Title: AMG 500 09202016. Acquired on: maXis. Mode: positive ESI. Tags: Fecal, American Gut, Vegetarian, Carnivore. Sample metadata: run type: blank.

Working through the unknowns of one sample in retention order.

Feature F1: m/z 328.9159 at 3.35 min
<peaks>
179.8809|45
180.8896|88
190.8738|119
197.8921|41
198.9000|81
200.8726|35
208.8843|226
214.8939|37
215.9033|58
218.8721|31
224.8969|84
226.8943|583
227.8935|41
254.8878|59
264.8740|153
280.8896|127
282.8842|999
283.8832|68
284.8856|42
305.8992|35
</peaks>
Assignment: Reads as inorganic or metal-containing ion. Estimated probability 0.80.

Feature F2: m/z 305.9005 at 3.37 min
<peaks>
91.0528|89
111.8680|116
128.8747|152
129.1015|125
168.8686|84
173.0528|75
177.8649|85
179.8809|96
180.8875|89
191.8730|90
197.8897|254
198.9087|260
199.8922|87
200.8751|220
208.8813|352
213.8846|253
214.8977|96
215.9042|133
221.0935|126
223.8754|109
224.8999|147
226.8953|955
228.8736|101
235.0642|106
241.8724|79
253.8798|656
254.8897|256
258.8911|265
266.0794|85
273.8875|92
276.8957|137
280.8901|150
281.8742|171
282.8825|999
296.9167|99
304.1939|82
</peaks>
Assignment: Reads as inorganic or metal-containing ion. Estimated probability 0.80.

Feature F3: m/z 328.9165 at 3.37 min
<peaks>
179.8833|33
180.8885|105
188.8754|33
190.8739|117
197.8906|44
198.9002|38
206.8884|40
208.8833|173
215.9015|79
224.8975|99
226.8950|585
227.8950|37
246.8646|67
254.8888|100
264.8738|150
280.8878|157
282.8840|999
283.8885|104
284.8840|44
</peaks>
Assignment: Reads as inorganic or metal-containing ion. Estimated probability 0.80.

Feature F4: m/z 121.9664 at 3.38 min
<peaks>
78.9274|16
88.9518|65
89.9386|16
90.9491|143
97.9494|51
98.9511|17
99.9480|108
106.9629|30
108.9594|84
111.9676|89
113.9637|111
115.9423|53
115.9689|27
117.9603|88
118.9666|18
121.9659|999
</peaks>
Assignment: Reads as inorganic or metal-containing ion. Estimated probability 0.80.

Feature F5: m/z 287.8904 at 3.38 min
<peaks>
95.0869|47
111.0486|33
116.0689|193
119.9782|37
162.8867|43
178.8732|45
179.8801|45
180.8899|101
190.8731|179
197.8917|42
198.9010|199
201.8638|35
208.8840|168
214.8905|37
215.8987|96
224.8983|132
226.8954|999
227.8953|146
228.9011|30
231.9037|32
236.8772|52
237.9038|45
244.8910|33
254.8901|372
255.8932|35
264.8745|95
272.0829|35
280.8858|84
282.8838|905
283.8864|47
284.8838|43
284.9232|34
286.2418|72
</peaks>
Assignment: Reads as inorganic or metal-containing ion. Estimated probability 0.80.

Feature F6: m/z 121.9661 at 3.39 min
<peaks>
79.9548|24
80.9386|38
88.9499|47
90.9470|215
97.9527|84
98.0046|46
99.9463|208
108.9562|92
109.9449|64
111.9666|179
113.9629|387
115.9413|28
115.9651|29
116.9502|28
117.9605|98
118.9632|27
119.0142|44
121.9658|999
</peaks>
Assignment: Reads as inorganic or metal-containing ion. Estimated probability 0.80.

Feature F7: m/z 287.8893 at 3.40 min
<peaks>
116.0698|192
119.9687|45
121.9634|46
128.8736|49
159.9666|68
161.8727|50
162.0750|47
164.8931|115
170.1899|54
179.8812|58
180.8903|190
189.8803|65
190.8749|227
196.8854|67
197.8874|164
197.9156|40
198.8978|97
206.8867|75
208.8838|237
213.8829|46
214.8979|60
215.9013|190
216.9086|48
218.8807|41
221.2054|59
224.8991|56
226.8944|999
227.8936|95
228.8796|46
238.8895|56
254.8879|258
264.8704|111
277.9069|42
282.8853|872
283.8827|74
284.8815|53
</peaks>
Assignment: Reads as inorganic or metal-containing ion. Estimated probability 0.80.

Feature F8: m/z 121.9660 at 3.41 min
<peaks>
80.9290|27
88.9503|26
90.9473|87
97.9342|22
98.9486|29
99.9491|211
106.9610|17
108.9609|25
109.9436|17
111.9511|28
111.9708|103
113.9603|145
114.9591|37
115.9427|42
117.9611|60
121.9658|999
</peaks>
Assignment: Reads as inorganic or metal-containing ion. Estimated probability 0.80.

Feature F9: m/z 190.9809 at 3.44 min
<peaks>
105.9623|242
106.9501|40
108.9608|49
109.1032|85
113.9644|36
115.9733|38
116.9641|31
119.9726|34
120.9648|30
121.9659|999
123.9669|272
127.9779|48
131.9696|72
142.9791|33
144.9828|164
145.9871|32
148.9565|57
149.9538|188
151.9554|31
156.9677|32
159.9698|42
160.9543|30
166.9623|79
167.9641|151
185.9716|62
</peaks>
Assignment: Reads as inorganic or metal-containing ion. This scan alone may not settle the call. Estimated probability 0.78.

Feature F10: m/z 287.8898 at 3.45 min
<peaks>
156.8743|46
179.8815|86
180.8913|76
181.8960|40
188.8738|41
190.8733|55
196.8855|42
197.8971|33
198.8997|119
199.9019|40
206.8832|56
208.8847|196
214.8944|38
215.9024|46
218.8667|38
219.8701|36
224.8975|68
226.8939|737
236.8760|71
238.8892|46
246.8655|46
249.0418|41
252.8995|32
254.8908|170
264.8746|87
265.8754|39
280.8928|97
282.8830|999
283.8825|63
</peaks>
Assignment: Reads as inorganic or metal-containing ion. Estimated probability 0.80.

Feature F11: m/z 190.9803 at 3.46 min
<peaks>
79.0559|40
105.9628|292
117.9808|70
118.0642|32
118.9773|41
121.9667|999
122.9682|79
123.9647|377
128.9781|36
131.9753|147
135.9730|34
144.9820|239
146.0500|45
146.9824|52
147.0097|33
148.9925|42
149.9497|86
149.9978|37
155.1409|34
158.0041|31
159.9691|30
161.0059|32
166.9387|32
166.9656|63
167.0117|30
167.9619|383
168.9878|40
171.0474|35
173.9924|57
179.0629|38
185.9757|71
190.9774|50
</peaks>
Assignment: Reads as inorganic or metal-containing ion. This scan alone may not settle the call. Estimated probability 0.78.

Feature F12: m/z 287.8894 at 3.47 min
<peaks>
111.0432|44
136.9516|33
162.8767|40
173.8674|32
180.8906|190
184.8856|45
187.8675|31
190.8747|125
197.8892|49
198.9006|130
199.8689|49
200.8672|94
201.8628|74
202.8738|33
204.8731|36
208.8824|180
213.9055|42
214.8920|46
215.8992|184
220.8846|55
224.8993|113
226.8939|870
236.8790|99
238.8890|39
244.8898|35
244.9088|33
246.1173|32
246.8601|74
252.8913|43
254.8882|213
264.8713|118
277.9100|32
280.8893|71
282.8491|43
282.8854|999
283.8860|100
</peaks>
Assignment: Reads as inorganic or metal-containing ion. Estimated probability 0.80.

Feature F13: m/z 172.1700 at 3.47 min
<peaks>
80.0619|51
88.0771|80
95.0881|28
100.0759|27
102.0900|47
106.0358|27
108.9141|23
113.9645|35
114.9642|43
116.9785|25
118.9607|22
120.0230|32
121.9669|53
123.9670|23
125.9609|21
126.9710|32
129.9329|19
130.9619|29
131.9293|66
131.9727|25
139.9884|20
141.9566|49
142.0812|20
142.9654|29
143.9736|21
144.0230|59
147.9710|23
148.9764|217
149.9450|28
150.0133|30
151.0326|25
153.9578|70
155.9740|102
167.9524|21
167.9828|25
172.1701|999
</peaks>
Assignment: Likely formula C10H21NO ([M+H]+, ion C10H22NO+).

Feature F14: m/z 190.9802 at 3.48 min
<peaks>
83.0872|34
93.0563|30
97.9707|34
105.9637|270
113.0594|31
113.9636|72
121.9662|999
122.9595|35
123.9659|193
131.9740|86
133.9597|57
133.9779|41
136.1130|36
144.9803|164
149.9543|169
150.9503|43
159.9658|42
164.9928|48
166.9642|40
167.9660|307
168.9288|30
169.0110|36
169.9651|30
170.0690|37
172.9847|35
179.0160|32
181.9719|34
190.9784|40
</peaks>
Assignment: Reads as inorganic or metal-containing ion. Estimated probability 0.80.

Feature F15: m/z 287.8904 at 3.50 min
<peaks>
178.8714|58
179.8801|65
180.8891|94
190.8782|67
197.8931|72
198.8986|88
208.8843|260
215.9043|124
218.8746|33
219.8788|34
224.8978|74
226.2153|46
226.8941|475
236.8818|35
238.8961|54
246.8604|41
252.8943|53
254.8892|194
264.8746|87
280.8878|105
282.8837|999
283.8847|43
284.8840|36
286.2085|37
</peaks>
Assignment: Reads as inorganic or metal-containing ion. Estimated probability 0.80.

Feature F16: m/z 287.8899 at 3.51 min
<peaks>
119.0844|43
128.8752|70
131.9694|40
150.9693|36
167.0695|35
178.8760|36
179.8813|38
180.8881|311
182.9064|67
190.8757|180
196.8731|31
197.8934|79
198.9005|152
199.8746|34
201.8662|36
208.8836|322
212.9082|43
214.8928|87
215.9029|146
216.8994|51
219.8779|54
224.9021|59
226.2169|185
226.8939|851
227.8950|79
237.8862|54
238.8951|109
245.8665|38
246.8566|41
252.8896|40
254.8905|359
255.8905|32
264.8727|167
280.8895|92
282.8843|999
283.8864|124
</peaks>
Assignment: Reads as inorganic or metal-containing ion. Estimated probability 0.80.
